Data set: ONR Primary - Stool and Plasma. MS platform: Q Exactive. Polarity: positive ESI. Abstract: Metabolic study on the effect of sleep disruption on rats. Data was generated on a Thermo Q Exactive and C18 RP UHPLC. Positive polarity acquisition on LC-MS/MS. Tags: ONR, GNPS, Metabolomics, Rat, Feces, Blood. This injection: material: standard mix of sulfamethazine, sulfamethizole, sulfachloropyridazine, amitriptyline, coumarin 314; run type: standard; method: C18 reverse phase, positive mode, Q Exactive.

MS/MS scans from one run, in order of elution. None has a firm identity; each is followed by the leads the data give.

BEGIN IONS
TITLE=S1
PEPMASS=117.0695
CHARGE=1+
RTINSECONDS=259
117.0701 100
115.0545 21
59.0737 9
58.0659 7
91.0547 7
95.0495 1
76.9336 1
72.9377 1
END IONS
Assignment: The ion is C9H9+.

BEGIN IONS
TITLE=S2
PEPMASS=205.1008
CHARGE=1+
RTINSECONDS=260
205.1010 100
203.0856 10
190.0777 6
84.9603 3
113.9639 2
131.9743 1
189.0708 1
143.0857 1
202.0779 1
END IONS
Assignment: Best ion formula, uncertain: C16H13+.

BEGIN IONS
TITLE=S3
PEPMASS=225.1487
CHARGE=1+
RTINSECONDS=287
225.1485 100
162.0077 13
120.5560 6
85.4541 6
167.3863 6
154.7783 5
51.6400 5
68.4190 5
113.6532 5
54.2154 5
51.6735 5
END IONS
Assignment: The ion is C13H21O3+. This scan alone may not settle the call.

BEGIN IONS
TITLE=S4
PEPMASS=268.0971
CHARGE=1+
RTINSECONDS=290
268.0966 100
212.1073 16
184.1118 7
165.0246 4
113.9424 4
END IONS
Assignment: Best ion formula, uncertain: C16H14NO3+.
Peak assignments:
m/z 184.1118 C13H14N+
m/z 212.1073 C14H14NO+
m/z 268.0966 C16H14NO3+ precursor
Candidates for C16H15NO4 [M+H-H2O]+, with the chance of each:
0.30 Coumarin 343, O=C(O)c1cc2cc3c4c(c2oc1=O)CCCN4CCC3
0.70 none of these

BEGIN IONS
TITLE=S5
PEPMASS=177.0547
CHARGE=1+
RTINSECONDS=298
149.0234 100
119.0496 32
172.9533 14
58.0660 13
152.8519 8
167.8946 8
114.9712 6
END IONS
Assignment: Likely Monoethyl phthalate, CCOC(=O)c1ccccc1C(=O)O (C10H10O4, [M+H-H2O]+).
Peak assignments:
m/z 119.0496 C8H7O+
m/z 149.0234 C8H5O3+
Candidates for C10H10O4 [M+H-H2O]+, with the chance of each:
0.71 Monoethyl phthalate, CCOC(=O)c1ccccc1C(=O)O
0.29 none of these

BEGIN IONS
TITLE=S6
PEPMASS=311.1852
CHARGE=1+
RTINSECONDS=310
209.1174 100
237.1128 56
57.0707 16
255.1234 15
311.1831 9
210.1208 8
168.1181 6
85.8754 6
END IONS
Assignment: C17H27O5+; most likely C17H26O5 as [M+H]+. No structure assigned.
Peak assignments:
m/z 57.0707 C4H9+
m/z 209.1174 C12H17O3+
m/z 237.1128 C13H17O4+
m/z 255.1234 C13H19O5+
m/z 311.1831 C17H27O5+ precursor

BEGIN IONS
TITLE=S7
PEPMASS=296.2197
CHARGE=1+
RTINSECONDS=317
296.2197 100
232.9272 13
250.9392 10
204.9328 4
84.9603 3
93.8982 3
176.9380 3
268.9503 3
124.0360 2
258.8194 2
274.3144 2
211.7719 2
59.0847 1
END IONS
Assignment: Likely inorganic or metal-containing ion.

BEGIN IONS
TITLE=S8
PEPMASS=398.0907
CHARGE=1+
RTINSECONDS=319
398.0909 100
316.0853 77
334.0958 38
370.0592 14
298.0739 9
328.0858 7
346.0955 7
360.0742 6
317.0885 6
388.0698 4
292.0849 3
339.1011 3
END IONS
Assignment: Mass differences fit C2H4 to 370.0592. Tentative formulas, best first: C17H20NO8S+ (score 0.52, explains 82%). Assuming C17H20NO8S+: main product ions: 370.0592 C15H16NO8S+, 360.0742 C14H18NO8S+, 328.0858 C14H18NO6S+, 316.0853 C13H18NO6S+, 298.0739 C13H16NO5S+. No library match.

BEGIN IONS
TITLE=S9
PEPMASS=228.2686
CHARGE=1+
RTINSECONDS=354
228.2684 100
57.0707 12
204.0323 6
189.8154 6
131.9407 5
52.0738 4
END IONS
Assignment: The ion is C15H34N+.

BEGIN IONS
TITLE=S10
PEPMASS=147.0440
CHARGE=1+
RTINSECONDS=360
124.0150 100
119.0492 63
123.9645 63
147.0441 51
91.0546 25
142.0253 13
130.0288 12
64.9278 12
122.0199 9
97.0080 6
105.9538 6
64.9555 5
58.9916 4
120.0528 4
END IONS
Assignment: The ion is C9H7O2+. May be an in-source fragment. Some main peaks are unassigned, so the spectrum may be mixed.

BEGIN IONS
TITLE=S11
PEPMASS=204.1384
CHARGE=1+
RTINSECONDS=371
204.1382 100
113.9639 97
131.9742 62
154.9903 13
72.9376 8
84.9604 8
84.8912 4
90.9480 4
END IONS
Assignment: Best ion formula, uncertain: C13H18NO+. This ion alone may not settle the call. Some main peaks are unassigned, so the spectrum may be mixed.

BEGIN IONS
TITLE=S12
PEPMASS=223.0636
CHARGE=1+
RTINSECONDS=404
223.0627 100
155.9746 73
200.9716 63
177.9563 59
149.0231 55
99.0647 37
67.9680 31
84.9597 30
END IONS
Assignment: Likely inorganic or metal-containing ion.

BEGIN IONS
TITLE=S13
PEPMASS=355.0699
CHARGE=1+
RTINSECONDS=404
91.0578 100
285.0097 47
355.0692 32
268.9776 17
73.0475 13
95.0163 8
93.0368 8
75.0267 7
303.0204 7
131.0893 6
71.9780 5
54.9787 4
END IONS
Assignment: Likely siloxane background ion.

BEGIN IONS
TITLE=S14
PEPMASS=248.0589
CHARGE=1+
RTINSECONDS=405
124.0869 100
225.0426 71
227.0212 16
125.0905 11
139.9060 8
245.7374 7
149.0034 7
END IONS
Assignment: Likely siloxane background ion.

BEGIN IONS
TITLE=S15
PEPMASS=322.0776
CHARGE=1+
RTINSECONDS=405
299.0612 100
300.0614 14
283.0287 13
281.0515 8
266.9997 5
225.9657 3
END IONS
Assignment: Likely siloxane background ion.

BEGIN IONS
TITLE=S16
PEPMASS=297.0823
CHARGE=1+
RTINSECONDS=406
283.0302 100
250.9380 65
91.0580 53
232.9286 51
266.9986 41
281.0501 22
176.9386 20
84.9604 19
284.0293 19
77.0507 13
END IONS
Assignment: Likely metal adduct ion. This scan alone may not settle the call.

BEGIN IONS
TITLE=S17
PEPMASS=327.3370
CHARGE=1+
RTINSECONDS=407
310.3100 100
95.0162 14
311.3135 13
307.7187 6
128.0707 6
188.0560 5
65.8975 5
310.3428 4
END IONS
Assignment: Tentatively palmitoylputrescine, CCCCCCCCCCCCCCCC(=O)NCCCCN or a related isomer (C20H42N2O, [M+H]+).
Peak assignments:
m/z 310.3100 C20H40NO+

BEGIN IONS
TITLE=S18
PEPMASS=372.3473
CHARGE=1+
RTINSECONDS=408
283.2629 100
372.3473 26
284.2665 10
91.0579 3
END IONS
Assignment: [M]+ of C22H46NO3; probably 2-hexadecanoyloxyethyl-(2-hydroxyethyl)-dimethylazanium, CCCCCCCCCCCCCCCC(=O)OCC[N+](C)(C)CCO or a near isomer.
Peak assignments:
m/z 283.2629 C18H35O2+
m/z 372.3473 C22H46NO3+ precursor
Candidates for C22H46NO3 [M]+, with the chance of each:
0.79 2-hexadecanoyloxyethyl-(2-hydroxyethyl)-dimethylazanium, CCCCCCCCCCCCCCCC(=O)OCC[N+](C)(C)CCO
0.21 none of these

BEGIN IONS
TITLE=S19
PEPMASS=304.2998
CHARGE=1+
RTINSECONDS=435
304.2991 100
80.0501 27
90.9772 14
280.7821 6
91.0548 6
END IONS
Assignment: Tentatively Cetylpyridinium, CCCCCCCCCCCCCCCC[n+]1ccccc1 or a related isomer (C21H38N, [M]+).
Peak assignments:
m/z 80.0501 C5H6N+
m/z 91.0548 C7H7+
m/z 304.2991 C21H38N+ precursor
Candidates, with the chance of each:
0.59 Cetylpyridinium, CCCCCCCCCCCCCCCC[n+]1ccccc1 as [M]+
0.11 Benzododecinium, CCCCCCCCCCCC[N+](C)(C)Cc1ccccc1 as [M]+
0.07 CCCCCCCCCCCCNC(C)Cc1ccccc1 as [M+H]+
0.23 none of these

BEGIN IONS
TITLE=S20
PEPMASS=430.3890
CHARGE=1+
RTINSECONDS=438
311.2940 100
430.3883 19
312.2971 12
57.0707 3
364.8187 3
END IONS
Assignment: Best ion formula, uncertain: C25H52NO4+. This scan alone may not settle the call.
Peak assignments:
m/z 311.2940 C20H39O2+
m/z 430.3883 C25H52NO4+ precursor

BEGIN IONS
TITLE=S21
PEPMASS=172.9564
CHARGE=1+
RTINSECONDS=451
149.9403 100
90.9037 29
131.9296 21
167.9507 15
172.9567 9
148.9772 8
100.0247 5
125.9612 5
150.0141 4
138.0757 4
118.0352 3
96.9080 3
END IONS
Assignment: Likely inorganic or metal-containing ion.

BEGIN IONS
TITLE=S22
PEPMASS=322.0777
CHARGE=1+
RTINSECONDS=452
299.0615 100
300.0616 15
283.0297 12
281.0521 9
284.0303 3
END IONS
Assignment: Likely siloxane background ion.

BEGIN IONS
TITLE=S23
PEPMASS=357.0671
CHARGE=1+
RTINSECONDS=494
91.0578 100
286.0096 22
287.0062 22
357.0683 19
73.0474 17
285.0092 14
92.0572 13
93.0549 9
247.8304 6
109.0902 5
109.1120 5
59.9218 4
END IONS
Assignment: Tentative formulas, best first: C15H18ClN2O4S+ (score 0.30, explains 50%); C14H18N2O5PS+ (score 0.08, explains 50%). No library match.

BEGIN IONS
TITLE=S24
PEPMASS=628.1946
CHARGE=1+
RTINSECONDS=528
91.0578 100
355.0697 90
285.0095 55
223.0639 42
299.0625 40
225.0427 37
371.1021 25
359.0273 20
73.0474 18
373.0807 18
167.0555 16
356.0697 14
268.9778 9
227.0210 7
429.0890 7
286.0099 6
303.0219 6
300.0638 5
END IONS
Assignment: Likely siloxane background ion.

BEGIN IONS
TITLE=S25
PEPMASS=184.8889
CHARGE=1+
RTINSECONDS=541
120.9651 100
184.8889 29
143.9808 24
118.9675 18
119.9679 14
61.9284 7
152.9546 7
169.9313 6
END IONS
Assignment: Likely inorganic or metal-containing ion.
